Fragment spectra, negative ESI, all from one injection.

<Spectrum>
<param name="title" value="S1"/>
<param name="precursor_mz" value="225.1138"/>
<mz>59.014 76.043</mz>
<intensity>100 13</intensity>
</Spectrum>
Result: Ion C12H17O4-, likely [M-H]- of C12H18O4; structure open. This scan alone may not settle the call. Retention time: 69 s. Energy setting: 30.
Possible structures for C12H18O4 [M-H]- (probability): 12-hydroxyjasmonic acid, O=C(O)CC1CCC(=O)C1CC=CCCO (33%) | 4'-hydroxyjasmonic acid, CC(O)C=CCC1C(=O)CCC1CC(=O)O (5%) | something else (62%)
Peaks: m/z 59.014 C2H3O2-

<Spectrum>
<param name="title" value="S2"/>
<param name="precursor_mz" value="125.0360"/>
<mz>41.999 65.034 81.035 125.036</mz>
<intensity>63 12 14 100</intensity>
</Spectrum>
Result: Ion C5H5N2O2-, likely [M-H]- of C5H6N2O2; structure open. Retention time: 69 s. Energy setting: 30.
Possible structures for C5H6N2O2 [M-H]- (probability): Thymine, Cc1cnc(O)nc1O (30%) | something else (70%)
Peaks: m/z 41.999 CNO- | m/z 125.036 C5H5N2O2- (precursor)

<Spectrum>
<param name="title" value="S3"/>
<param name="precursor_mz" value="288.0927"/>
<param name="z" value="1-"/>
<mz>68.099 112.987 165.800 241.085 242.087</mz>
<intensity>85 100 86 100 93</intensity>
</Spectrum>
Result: Ion formula C11H15N2O7-; adduct and structure open. What was isolated is the M+1 isotope of that ion. Retention time: 70 s. Energy setting: 30.

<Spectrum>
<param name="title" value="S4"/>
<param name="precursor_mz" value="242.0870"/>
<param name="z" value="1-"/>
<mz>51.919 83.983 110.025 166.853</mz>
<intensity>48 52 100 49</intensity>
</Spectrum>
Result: Ion formula C10H13N2O5-; adduct and structure open. What was isolated is the M+1 isotope of that ion. Retention time: 70 s. Energy setting: 30.

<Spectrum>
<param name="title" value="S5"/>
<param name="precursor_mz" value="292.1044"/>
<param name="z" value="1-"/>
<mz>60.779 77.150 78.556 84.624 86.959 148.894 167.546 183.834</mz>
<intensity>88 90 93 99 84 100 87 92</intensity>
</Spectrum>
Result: Tentative composition C11H18NO8-. Much of the strong signal is not assigned to this ion. Retention time: 71 s. Energy setting: 30.

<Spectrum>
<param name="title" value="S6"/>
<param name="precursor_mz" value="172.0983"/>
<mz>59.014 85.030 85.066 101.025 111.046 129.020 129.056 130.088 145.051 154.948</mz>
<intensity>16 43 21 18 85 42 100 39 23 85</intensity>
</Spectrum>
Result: Ion C8H14NO3-, likely [M-H]- of C8H15NO3; structure open. Retention time: 73 s. Energy setting: 30.
Peaks: m/z 59.014 C2H3O2- | m/z 85.030 C4H5O2- | m/z 85.066 C5H9O- | m/z 101.025 C4H5O3- | m/z 111.046 C6H7O2- | m/z 129.056 C6H9O3- | m/z 130.088 C6H12NO2-

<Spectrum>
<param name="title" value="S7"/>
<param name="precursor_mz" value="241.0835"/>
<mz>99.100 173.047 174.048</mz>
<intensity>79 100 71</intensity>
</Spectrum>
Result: Tentative composition C10H13N2O5-. Another ion of the same compound would help confirm this. The spectrum may be mixed. Retention time: 74 s. Energy setting: 30.

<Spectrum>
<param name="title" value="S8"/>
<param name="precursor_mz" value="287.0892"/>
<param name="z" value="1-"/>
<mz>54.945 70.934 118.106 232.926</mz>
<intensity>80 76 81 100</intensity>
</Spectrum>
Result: Tentative composition C11H15N2O7-. Much of the strong signal is not assigned to this ion. Retention time: 74 s. Energy setting: 30.

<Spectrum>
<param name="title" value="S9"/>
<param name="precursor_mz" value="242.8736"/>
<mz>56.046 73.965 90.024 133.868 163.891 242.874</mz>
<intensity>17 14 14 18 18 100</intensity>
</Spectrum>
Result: Reads as inorganic or metal-containing ion. The spectrum may be mixed. Retention time: 77 s. Energy setting: 30.

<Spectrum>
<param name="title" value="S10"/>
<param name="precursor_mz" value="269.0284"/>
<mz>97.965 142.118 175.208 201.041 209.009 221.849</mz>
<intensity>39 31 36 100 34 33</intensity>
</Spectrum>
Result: Tentative composition C9H10NaO8-. Another ion of the same compound would help confirm this. Retention time: 81 s. Energy setting: 30.

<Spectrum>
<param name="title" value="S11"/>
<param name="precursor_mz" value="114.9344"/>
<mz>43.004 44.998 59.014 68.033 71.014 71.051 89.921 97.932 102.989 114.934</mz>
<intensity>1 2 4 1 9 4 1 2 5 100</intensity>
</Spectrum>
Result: No formula scored well. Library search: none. Retention time: 89 s. Energy setting: 30.

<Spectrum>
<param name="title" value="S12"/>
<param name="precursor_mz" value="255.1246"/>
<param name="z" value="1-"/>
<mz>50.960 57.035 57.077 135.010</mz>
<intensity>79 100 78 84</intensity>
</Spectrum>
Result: Tentative composition C13H19O5-. The spectrum may be mixed. Retention time: 92 s. Energy setting: 30.
Peaks: m/z 57.035 C3H5O-

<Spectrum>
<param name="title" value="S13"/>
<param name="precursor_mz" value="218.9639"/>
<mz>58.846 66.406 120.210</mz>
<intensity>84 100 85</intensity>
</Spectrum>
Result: Reads as inorganic or metal-containing ion. This scan alone may not settle the call. Retention time: 94 s. Energy setting: 30.

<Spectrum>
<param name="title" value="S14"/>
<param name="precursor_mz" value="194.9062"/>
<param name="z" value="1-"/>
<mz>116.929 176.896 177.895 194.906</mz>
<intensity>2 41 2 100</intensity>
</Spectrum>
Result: Reads as inorganic or metal-containing ion. Retention time: 97 s. Energy setting: 30.

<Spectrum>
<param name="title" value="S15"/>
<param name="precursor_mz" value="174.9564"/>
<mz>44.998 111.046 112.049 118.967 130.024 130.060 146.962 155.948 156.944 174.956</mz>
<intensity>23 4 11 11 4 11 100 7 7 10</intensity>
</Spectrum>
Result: Reads as inorganic or metal-containing ion. This scan alone may not settle the call. Retention time: 101 s. Energy setting: 30.

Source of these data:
MS platform: Thermo Orbitrap Exploris 120
Preparation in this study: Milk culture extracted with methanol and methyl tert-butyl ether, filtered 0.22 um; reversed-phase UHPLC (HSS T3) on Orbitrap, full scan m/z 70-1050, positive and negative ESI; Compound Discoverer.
Material: sterilized milk culture
Treatment: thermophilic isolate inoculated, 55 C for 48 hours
Group: thermophile
Strain: isolate CR2
Method: negative ion mode
Dataset: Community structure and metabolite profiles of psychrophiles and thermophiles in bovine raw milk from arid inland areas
